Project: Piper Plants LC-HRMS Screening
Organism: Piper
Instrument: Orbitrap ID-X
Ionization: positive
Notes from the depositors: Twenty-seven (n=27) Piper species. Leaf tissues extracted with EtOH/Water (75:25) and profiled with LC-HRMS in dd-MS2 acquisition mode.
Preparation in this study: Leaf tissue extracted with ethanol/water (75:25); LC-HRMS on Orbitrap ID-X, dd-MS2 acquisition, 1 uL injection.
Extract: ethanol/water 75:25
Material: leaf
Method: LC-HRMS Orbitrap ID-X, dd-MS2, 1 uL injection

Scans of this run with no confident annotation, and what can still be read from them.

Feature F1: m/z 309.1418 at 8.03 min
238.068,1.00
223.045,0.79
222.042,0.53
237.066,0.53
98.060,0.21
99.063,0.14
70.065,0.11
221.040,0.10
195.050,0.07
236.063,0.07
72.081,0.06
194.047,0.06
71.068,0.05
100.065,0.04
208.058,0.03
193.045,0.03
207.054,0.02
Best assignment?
Small ions: 98.060 C5H8NO+, 72.081 C4H10N+, 70.065 C4H8N+. No confident formula. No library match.

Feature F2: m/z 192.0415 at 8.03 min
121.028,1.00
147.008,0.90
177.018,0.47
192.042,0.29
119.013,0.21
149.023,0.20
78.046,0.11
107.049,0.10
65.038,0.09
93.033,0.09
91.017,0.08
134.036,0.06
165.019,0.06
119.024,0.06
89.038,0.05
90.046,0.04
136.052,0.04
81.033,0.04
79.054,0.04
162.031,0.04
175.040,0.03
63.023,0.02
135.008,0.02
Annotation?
Probably not a sample metabolite as such: calcium adduct ion, CaC4H12N2O4+.

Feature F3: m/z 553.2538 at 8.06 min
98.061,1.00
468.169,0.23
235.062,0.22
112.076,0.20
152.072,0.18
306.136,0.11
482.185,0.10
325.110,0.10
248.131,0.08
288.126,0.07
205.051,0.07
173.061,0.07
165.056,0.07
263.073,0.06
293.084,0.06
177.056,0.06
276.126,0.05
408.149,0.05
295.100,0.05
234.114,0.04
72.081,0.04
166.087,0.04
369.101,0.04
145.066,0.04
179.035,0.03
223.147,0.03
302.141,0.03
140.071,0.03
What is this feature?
C30H37N2O8+; most likely C30H36N2O8 as [M+H]+. No structure assigned. A better scan would help confirm this.
Annotated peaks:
- 306.136 C19H18N2O2+•
- 235.062 C15H9NO2+•
- 112.076 C6H10NO+
- 98.061 C5H8NO+
- 72.081 C4H10N+

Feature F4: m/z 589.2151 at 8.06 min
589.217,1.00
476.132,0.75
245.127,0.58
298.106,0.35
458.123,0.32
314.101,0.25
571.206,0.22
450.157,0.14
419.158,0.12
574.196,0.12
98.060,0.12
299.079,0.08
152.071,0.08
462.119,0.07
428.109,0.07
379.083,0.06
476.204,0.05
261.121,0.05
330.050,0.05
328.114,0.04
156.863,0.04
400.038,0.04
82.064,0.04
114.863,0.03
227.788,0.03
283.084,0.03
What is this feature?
Small ions: 152.071 C8H10NO2+, 98.060 C5H8NO+. No confident formula. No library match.

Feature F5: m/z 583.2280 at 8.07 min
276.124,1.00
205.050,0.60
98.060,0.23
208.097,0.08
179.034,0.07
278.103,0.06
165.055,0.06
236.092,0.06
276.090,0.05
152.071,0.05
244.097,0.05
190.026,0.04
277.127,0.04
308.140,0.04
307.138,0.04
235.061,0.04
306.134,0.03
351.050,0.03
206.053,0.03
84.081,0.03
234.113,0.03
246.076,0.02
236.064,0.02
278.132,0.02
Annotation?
Ion formula probably C30H35N2O10+.

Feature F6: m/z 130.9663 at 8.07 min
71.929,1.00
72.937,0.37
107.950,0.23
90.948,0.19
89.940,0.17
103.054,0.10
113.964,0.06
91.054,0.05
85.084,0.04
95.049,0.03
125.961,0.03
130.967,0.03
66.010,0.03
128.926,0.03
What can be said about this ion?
Likely inorganic or metal-containing ion.

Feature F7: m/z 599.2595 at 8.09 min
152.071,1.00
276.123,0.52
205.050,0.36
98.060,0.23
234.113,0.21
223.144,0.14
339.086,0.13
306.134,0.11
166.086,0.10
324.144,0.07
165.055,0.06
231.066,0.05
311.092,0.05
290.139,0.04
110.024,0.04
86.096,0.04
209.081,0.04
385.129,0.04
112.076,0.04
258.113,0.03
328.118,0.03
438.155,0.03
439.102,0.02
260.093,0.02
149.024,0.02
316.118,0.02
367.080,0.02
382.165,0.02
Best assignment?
Ion formula probably C31H39N2O10+. Another ion of the same compound would help confirm this.
Annotated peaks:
- 339.086 C19H15O6+
- 324.144 C16H22NO6+
- 311.092 C18H15O5+
- 306.134 C16H20NO5+
- 276.123 C15H18NO4+
- 234.113 C13H16NO3+
- 223.144 C12H19N2O2+
- 205.050 C11H9O4+
- 166.086 C9H12NO2+
- 165.055 C9H9O3+
- 152.071 C8H10NO2+
- 110.024 C5H4NO2+
- 98.060 C5H8NO+

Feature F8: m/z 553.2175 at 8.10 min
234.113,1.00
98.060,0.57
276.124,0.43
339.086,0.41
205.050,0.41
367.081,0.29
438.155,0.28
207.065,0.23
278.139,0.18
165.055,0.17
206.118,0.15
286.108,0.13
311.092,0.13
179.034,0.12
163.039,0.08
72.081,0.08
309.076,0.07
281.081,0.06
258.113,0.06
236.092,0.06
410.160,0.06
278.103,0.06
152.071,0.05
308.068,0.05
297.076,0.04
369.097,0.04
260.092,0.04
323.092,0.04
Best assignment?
Small ions: 152.071 C8H10NO2+, 98.060 C5H8NO+, 72.081 C4H10N+. No confident formula. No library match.

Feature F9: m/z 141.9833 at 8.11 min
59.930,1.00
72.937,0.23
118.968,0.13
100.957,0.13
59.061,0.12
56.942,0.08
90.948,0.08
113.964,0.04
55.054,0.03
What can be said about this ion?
Likely inorganic or metal-containing ion.

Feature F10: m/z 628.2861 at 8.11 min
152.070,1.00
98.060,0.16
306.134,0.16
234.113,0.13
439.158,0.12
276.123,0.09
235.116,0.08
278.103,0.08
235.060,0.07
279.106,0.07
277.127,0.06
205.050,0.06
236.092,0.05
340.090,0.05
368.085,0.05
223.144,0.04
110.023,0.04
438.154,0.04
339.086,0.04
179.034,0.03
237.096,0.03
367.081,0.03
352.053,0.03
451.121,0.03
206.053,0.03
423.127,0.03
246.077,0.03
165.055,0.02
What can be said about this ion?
Small ions: 152.070 C8H10NO2+, 98.060 C5H8NO+. Candidate ion formulas, none certain: C32H42N3O10+ (96% of fragment height). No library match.

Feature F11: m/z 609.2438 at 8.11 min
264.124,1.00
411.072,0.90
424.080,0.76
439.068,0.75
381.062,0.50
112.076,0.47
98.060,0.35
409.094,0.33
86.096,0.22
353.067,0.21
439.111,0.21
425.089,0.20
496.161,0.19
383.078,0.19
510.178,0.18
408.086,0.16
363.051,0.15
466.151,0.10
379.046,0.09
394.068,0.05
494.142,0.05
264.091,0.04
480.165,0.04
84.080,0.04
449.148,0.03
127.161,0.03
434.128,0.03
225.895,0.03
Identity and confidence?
Small ions: 112.076 C6H10NO+, 98.060 C5H8NO+, 86.096 C5H12N+. No confident formula. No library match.

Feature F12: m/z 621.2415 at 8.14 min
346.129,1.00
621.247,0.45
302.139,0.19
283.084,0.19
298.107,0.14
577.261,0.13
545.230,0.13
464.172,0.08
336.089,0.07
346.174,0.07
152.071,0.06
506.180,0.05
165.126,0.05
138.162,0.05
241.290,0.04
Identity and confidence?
Ion formula probably C31H38N2NaO10+. Another ion of the same compound would help confirm this.
Annotated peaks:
- 621.247 C31H38N2NaO10+ precursor
- 506.180 C28H28NO8+
- 346.129 C18H20NO6+
- 302.139 C17H20NO4+
- 298.107 C17H16NO4+
- 283.084 C17H12N2NaO+
- 165.126 C11H17O+
- 152.071 C8H10NO2+

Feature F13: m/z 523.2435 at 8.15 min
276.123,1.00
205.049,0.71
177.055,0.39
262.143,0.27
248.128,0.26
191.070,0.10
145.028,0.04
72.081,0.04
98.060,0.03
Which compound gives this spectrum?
Candidate ion formulas, none certain: C29H35N2O7+ (100% of fragment height). The first would be C29H34N2O7 as [M+H]+. If C29H35N2O7+: assigned ions: 276.123 C15H18NO4+, 262.143 C15H20NO3+, 248.128 C14H18NO3+, 205.049 C11H9O4+, 191.070 C11H11O3+, 177.055 C10H9O3+, 145.028 C9H5O2+, 72.081 C4H10N+. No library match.

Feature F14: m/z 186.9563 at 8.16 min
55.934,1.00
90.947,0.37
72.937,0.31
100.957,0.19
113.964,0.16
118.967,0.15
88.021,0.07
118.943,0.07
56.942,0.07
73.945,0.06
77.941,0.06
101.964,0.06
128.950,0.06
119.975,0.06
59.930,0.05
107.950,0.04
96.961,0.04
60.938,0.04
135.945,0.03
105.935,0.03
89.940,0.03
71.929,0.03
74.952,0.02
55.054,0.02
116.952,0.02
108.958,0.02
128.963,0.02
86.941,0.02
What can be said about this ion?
Likely inorganic or metal-containing ion.

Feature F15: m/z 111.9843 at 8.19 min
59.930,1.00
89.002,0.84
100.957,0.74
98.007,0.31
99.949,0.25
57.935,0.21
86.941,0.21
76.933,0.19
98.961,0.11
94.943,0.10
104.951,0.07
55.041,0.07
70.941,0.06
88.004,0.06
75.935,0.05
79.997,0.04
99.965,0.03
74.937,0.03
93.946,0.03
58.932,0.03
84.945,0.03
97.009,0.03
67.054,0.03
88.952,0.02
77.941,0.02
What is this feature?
Likely inorganic or metal-containing ion.

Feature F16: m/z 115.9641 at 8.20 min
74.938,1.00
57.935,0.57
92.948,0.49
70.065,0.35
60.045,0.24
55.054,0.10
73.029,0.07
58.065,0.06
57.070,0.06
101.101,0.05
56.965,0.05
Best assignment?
Probably not a sample metabolite as such: nickel adduct ion, NiC2H4NO+.

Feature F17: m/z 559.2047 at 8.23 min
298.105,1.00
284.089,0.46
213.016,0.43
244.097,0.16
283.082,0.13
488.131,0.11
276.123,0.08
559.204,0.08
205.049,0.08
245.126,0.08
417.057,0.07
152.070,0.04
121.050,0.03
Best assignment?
C29H32N2NaO8+; most likely C29H32N2O8 as [M+Na]+. No structure assigned. Class: Benzodioxoles. Another ion of the same compound would help confirm this.
Annotated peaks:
- 559.204 C29H32N2NaO8+ precursor
- 488.131 C25H23NNaO8+ (loss of C4H9N)
- 417.057 C21H14NaO8+
- 298.105 C15H17NNaO4+
- 284.089 C14H15NNaO4+
- 283.082 C14H14NNaO4+•
- 276.123 C15H18NO4+
- 245.126 C12H18N2NaO2+
- 244.097 C14H14NO3+
- 213.016 C10H6NaO4+
- 205.049 C11H9O4+

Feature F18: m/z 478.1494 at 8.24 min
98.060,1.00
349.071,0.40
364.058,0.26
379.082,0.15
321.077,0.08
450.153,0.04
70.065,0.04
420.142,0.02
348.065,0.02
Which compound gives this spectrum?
Candidate ion formulas, none certain: C26H24NO8+ (85% of fragment height). If C26H24NO8+: assigned ions: 450.153 C25H24NO7+, 349.071 C20H13O6+, 98.060 C5H8NO+, 70.065 C4H8N+. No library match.

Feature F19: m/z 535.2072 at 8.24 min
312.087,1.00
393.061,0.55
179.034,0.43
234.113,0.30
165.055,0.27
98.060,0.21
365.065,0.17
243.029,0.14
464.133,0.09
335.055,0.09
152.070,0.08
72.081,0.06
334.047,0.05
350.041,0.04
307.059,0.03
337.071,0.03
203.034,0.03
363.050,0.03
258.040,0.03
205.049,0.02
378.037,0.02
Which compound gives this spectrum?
Small ions: 152.070 C8H10NO2+, 98.060 C5H8NO+, 72.081 C4H10N+. Candidate ion formulas, none certain: C29H31N2O8+ (100% of fragment height). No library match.
